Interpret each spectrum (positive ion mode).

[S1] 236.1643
[50.4355,5.29%]|[66.5093,5.64%]|[72.1258,5.87%]|[77.8150,6.13%]|[101.0595,13.54%] "C5H9O2+"|[132.7771,7.24%]|[133.5033,7.21%]|[136.1119,42.85%] "C9H14N+"|[192.6651,7.57%]|[236.1646,100.00%] "C14H22NO2+ (precursor)"
Result: Ion C14H22NO2+, likely [M+H]+ of C14H21NO2; structure open. RT 108 s.

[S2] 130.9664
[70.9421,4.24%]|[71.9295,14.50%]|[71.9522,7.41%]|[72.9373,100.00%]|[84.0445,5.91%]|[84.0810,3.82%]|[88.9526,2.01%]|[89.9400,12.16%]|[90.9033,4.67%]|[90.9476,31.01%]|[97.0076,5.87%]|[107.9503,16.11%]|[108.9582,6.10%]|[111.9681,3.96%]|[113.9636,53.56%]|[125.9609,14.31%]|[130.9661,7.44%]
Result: Likely inorganic or metal-containing ion. RT 112 s.

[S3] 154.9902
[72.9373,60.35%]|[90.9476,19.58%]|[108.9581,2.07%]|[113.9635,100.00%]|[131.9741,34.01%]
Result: Likely inorganic or metal-containing ion. RT 113 s.

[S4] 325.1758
[55.0547,5.99%] "C4H7+"|[70.0655,3.96%] "C4H8N+"|[101.0596,12.61%] "C5H9O2+"|[107.0601,3.21%] "C6H7N2+"|[122.0291,3.15%]|[135.1470,3.16%]|[199.9141,3.12%]|[207.1124,74.22%] "C11H15N2O2+"|[208.1160,3.82%]|[225.1229,4.49%] "C11H17N2O3+"|[325.1750,100.00%] "C16H25N2O5+ (precursor)"
Result: Ion C16H25N2O5+, likely [M+H]+ of C16H24N2O5; structure open. A better scan would help confirm this. RT 115 s.

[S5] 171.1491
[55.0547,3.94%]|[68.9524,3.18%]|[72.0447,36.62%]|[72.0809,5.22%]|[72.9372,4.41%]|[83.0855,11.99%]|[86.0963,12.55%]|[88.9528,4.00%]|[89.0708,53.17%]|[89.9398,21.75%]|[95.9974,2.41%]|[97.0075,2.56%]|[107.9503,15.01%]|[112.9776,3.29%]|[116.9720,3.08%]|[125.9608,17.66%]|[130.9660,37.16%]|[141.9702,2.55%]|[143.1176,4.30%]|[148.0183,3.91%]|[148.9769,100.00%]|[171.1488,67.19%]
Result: Tentative composition C9H19N2O+. RT 117 s.

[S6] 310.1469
[52.0761,1.36%]|[69.8976,1.84%]|[84.0806,3.07%] "C5H10N+"|[85.0838,1.68%]|[100.0213,9.89%] "C4H6NS+"|[105.0004,2.40%] "C3H5O2S+"|[146.0268,59.52%] "C5H8NO2S+"|[147.8917,1.67%]|[192.1599,1.76%]|[296.0930,1.76%]|[310.1460,100.00%] "C16H24NO3S+ (precursor)"
Result: Tentative composition C16H24NO3S+. A better scan would help confirm this. RT 124 s.
Chance of each structure for C16H23NO3S [M+H]+: CCC(C)(C)c1ccc(OCC2NC(C(=O)O)CS2)cc1 0.24; Cc1ccc(C(C)(C)C)c(OCC2NC(C(=O)O)CS2)c1 0.07; other 0.69

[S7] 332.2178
[72.0808,8.35%] "C4H10N+"|[73.0722,5.45%]|[84.0806,9.54%] "C5H10N+"|[86.0966,6.70%] "C5H12N+"|[92.9140,5.69%]|[101.0707,7.32%] "C4H9N2O+"|[129.1019,10.24%] "C6H13N2O+"|[152.0564,6.80%]|[173.1285,100.00%] "C8H17N2O2+"|[201.1229,11.88%] "C9H17N2O3+"|[225.2283,5.64%]|[240.1791,6.09%]|[265.2143,6.25%]
Result: Ion C15H30N3O5+, likely [M+H]+ of C15H29N3O5; structure open. RT 124 s.
Chance of each structure for C15H29N3O5 [M+H]+: Thr-Val-Leu, CC(C)CC(NC(=O)C(NC(=O)C(N)C(C)O)C(C)C)C(=O)O 0.21; Thr-Val-Ile, CCC(C)C(NC(=O)C(NC(=O)C(N)C(C)O)C(C)C)C(=O)O 0.09; other 0.70

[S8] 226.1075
[55.0547,9.92%] "C4H7+"|[70.0654,6.26%] "C4H8N+"|[74.9376,3.95%]|[86.0966,6.77%] "C5H12N+"|[101.0595,26.95%] "C5H9O2+"|[126.0547,62.06%] "C6H8NO2+"|[157.0602,7.70%]|[180.0754,5.44%]|[226.1074,100.00%] "C11H16NO4+ (precursor)"
Result: Tentative composition C11H16NO4+. RT 127 s.
Chance of each structure for C11H15NO4 [M+H]+: 5-(3-hydroxy-2-methyl-4-oxo-1-pyridinyl)pentanoic acid, Cc1c(O)c(=O)ccn1CCCCC(=O)O 0.35; other 0.65

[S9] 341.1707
[52.9398,5.06%]|[59.0085,4.96%]|[70.0654,6.27%] "C4H8N+"|[84.0808,6.45%] "C5H10N+"|[86.0967,9.26%] "C5H12N+"|[119.9473,7.28%]|[172.7966,7.86%]|[179.8819,6.48%]|[205.0970,25.54%] "C11H13N2O2+"|[341.1705,100.00%] "C16H25N2O6+ (precursor)"
Result: Ion C16H25N2O6+, likely [M+H]+ of C16H24N2O6; structure open. A better scan would help confirm this. RT 131 s.

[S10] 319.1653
[70.0653,3.24%] "C4H8N+"|[84.0807,5.73%] "C5H10N+"|[86.0964,11.95%] "C5H12N+"|[120.0801,4.06%] "C8H10N+"|[190.1310,2.75%]|[219.1129,18.04%] "C12H15N2O2+"|[319.1640,100.00%] "C17H23N2O4+ (precursor)"
Result: Tentative composition C17H23N2O4+. RT 132 s.

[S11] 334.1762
[56.0404,4.64%]|[70.0654,100.00%] "C4H8N+"|[84.0805,10.33%] "C5H10N+"|[86.0967,10.53%] "C5H12N+"|[141.1021,34.86%] "C7H13N2O+"|[169.0967,10.09%] "C8H13N2O2+"|[181.8630,5.19%]|[190.0976,5.20%] "C10H12N3O+"|[258.9581,5.81%]|[263.1380,37.55%] "C14H19N2O3+"|[334.1754,9.97%] "C17H24N3O4+ (precursor)"
Result: [M+H]+ of C17H23N3O4; probably Ala-Pro-Phe, CC(N)C(=O)N1CCCC1C(=O)NC(Cc1ccccc1)C(=O)O or a near isomer. Likely class: Polypeptides. RT 134 s.
Chance of each structure for C17H23N3O4 [M+H]+: Ala-Pro-Phe, CC(N)C(=O)N1CCCC1C(=O)NC(Cc1ccccc1)C(=O)O 0.74; other 0.26

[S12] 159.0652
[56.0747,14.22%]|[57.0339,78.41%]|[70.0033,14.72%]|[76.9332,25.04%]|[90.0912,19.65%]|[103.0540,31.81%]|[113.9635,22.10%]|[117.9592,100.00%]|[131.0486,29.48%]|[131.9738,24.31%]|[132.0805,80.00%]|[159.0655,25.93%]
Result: Tentative composition C7H11O4+. A better scan would help confirm this. RT 135 s.

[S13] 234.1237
[70.8921,3.14%]|[86.0962,8.45%] "C5H12N+"|[99.8981,3.85%]|[150.9828,3.67%]|[171.0926,4.11%]|[182.2080,3.78%]|[198.1026,6.01%] "C12H12N3+"|[216.1133,77.93%] "C12H14N3O+"|[217.1159,5.13%]|[234.1244,100.00%] "C12H16N3O2+ (precursor)"
Result: Tentative composition C12H16N3O2+. RT 135 s.

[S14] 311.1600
[55.0549,7.36%] "C4H7+"|[69.0931,3.93%]|[70.0654,4.86%] "C4H8N+"|[86.0964,6.53%] "C5H12N+"|[101.0600,4.79%] "C5H9O2+"|[120.0801,3.63%] "C8H10N+"|[129.1028,5.36%] "C6H13N2O+"|[184.8065,3.41%]|[211.1083,22.17%] "C10H15N2O3+"|[228.8251,4.33%]|[257.0268,3.61%]|[311.1583,100.00%] "C15H23N2O5+ (precursor)"
Result: Tentative composition C15H23N2O5+. A better scan would help confirm this. RT 136 s.

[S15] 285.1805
[57.9265,2.67%]|[61.9429,3.02%]|[62.0571,2.34%]|[70.0656,4.36%] "C4H8N+"|[72.0813,4.20%] "C4H10N+"|[86.0965,4.56%] "C5H12N+"|[98.0479,2.95%]|[101.0598,6.85%] "C5H9O2+"|[108.0804,3.50%] "C7H10N+"|[143.8486,2.94%]|[150.0909,3.18%] "C9H12NO+"|[168.1014,4.94%] "C9H14NO2+"|[186.0910,6.34%] "C12H12NO+"|[221.1103,3.37%]|[235.9530,3.38%]|[255.1082,4.04%]|[285.1798,100.00%] "C14H25N2O4+ (precursor)"
Result: Ion C14H25N2O4+, likely [M+H]+ of C14H24N2O4; structure open. A better scan would help confirm this. RT 137 s.

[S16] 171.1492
[55.0547,3.90%]|[71.9295,3.33%]|[71.9522,3.10%]|[72.0446,49.71%] "C3H6NO+"|[72.0810,90.28%] "C4H10N+"|[72.9373,4.41%]|[73.0841,2.69%]|[75.0552,2.42%]|[83.0856,10.80%] "C6H11+"|[86.0965,18.73%] "C5H12N+"|[88.9527,5.07%]|[89.0709,66.94%] "C3H9N2O+"|[89.9398,16.56%]|[97.0073,4.12%]|[107.9501,19.79%]|[116.9720,2.93%]|[125.9610,15.65%]|[130.9665,48.44%]|[143.1179,9.97%] "C7H15N2O+"|[148.0184,5.93%]|[148.9769,100.00%]|[171.1490,68.80%] "C9H19N2O+ (precursor)"
Result: Tentative composition C9H19N2O+. A better scan would help confirm this. RT 138 s.

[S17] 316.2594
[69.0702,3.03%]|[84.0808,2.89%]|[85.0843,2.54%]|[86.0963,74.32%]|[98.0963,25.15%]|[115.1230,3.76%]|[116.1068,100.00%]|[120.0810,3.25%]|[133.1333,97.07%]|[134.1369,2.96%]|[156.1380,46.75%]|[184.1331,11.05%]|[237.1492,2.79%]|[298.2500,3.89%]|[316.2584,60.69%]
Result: Candidate ion formulas, none certain: C16H34N3O3+ (88% of fragment height). The first would be C16H33N3O3 as [M+H]+. Assuming C16H34N3O3+: assigned ions: 184.1331 C10H18NO2+, 156.1380 C9H18NO+, 133.1333 C6H17N2O+, 116.1068 C6H14NO+, 98.0963 C6H12N+, 86.0963 C5H12N+. RT 138 s.

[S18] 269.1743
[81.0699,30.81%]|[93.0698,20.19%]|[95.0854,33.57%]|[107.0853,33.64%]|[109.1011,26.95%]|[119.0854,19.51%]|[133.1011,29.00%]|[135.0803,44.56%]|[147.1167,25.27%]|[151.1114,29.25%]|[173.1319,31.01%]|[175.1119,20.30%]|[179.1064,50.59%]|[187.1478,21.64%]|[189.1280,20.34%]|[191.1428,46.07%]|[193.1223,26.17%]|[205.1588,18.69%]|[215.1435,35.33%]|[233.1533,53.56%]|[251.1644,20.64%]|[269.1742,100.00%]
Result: Precursor loses H2O to 251.1644, 2 H2O to 233.1533, 3 H2O to 215.1435, CH2O2 + H2O to 205.1588. By mass alone: 151.1114 C10H15O+, 147.1167 C11H15+, 135.0803 C9H11O+, 133.1011 C10H13+, 119.0854 C9H11+, 109.1011 C8H13+, 107.0853 C8H11+, 95.0854 C7H11+, 93.0698 C7H9+, 81.0699 C6H9+. RT 138 s.

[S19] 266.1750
[70.0707,2.39%]|[176.1434,3.95%] "C12H18N+"|[204.1385,15.37%] "C13H18NO+"|[266.1744,100.00%] "C15H24NO3+ (precursor)"
Result: Ion C15H24NO3+, likely [M+H]+ of C15H23NO3; structure open. RT 139 s.

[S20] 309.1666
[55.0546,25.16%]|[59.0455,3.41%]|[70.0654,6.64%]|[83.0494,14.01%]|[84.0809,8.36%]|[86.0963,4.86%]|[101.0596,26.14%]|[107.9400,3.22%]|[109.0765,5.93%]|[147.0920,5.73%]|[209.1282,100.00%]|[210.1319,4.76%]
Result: Candidate ion formulas, none certain: C13H21N6O3+ (86% of fragment height). By mass alone: 109.0765 C6H9N2+, 101.0596 C5H9O2+, 84.0809 C5H10N+, 83.0494 C5H7O+, 70.0654 C4H8N+, 55.0546 C4H7+. RT 140 s.

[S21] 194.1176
[58.0656,19.26%] "C3H8N+"|[71.9522,1.77%]|[74.0332,1.28%]|[107.0490,2.53%] "C7H7O+"|[121.0646,1.73%]|[133.1011,9.00%] "C10H13+"|[135.0439,61.87%] "C8H7O2+"|[136.0470,1.97%]|[194.1174,100.00%] "C11H16NO2+ (precursor)"
Result: [M]+ of C11H16NO2; best candidate, uncertain: (4-carboxyphenyl)methyl-trimethylazanium, C[N+](C)(C)Cc1ccc(C(=O)O)cc1. RT 143 s.
Chance of each structure for C11H16NO2 [M]+: (4-carboxyphenyl)methyl-trimethylazanium, C[N+](C)(C)Cc1ccc(C(=O)O)cc1 0.57; (3-carboxyphenyl)methyl-trimethylazanium, C[N+](C)(C)Cc1cccc(C(=O)O)c1 0.06; other 0.37

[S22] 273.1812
[84.0810,4.59%] "C5H10N+"|[177.8233,4.33%]|[209.1067,6.95%]|[219.1492,7.71%] "C13H19N2O+"|[255.1129,7.47%]|[255.1697,17.50%] "C13H23N2O3+"|[263.2997,5.00%]|[273.1806,100.00%] "C13H25N2O4+ (precursor)"
Result: Tentative composition C13H25N2O4+. A better scan would help confirm this. RT 144 s.
Chance of each structure for C13H24N2O4 [M+H]+: 1,3-bis(2-hydroxybutyl)-5,5-dimethylimidazolidine-2,4-dione, CCC(O)CN1C(=O)N(CC(O)CC)C(C)(C)C1=O 0.14; CCCN=C1NC2C(CC(C(C)(C)O)C(O)C2O)O1 0.03; other 0.83

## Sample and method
Species: Rattus
Acquired on: Q Exactive
Preparation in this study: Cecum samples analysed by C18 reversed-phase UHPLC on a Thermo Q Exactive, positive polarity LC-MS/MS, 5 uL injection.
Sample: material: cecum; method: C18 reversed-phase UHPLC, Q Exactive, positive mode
Title: SEED - Rat Cecum
Tags: SEED, CMI, rat, cecum
